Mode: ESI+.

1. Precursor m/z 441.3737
95.0851 (61) C7H11+, 107.0856 (48) C8H11+, 109.1005 (49) C8H13+, 119.0851 (42) C9H11+, 121.1011 (68) C9H13+, 133.1010 (55) C10H13+, 135.1171 (69) C10H15+, 147.1173 (44) C11H15+, 149.1329 (58) C11H17+, 161.1336 (64), 163.1491 (100), 175.1489 (68) C13H19+, 189.1646 (49) C14H21+, 201.1651 (48), 203.1804 (81) C15H23+, 215.1793 (45) C16H23+, 229.1962 (61), 423.3630 (51) C30H47O+
Result: Composition C30H49O2+; not identified further. Likely class: Prenol lipids. Estimated probability 1.00. It comes off at 435 s.

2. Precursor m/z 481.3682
95.0851 (23) C7H11+, 121.1015 (26) C9H13+, 133.1013 (22) C10H13+, 135.1177 (16), 149.1336 (27), 161.1341 (33), 163.1483 (38) C12H19+, 165.0927 (61), 175.1508 (23), 201.1642 (26) C15H21+, 203.1812 (31), 215.1798 (28) C16H23+, 221.1909 (16) C15H25O+, 229.1955 (22) C17H25+, 233.1895 (19) C16H25O+, 423.3623 (27) C30H47O+, 441.3719 (29), 481.3673 (100) precursor
Result: C30H50NaO3+; most likely C30H50O3 as [M+Na]+. No structure assigned. Estimated probability 0.86. It comes off at 437 s.

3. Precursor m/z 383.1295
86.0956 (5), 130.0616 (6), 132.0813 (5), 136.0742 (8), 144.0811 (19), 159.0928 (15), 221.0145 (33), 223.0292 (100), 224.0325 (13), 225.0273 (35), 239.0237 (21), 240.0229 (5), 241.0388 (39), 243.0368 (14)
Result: Low-mass fragments fit 144.0811 C10H10N+, 86.0956 C5H12N+. It comes off at 69 s.

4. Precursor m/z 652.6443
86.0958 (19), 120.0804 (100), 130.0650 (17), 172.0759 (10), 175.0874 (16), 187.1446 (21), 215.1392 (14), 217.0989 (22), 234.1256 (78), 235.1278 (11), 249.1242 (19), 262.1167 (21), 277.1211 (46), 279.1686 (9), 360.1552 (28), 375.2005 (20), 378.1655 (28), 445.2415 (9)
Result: Low-mass fragments fit 130.0650 C9H8N+, 120.0804 C8H10N+, 86.0958 C5H12N+. It comes off at 230 s.

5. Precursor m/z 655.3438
86.0955 (25) C5H12N+, 101.0709 (11) C4H9N2O+, 120.0802 (71) C8H10N+, 130.0662 (31), 175.0870 (50) C10H11N2O+, 187.1059 (16), 217.0980 (31) C12H13N2O2+, 233.1649 (13) C14H21N2O+, 234.1239 (100) C12H16N3O2+, 235.1266 (15), 261.1591 (24) C15H21N2O2+, 262.1195 (36), 276.1346 (11) C14H18N3O3+, 375.1984 (18) C14H27N6O6+, 398.1728 (12), 430.2203 (15), 561.7811 (16), 655.3488 (14) precursor
Result: C33H47N6O8+; most likely C33H46N6O8 as [M+H]+. No structure assigned. Likely class: Carboxylic acids and derivatives. This scan alone may not settle the call. Estimated probability 0.91. It comes off at 229 s.
Ranked candidates for C33H46N6O8 [M+H]+: CCC(C)C(NC(=O)C(NC(=O)C(CCC(N)=O)NC(=O)C(N)Cc1ccccc1)C(C)O)C(=O)NC(Cc1ccccc1)C(=O)O (in silico): 0.12; CC(C)CC(NC(=O)C(NC(=O)C(CCC(N)=O)NC(=O)C(N)Cc1ccccc1)C(C)O)C(=O)NC(Cc1ccccc1)C(=O)O (in silico): 0.07; none of these: 0.81

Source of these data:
Organism: Acinonyx jubatus
Acquired on: maXis
Title: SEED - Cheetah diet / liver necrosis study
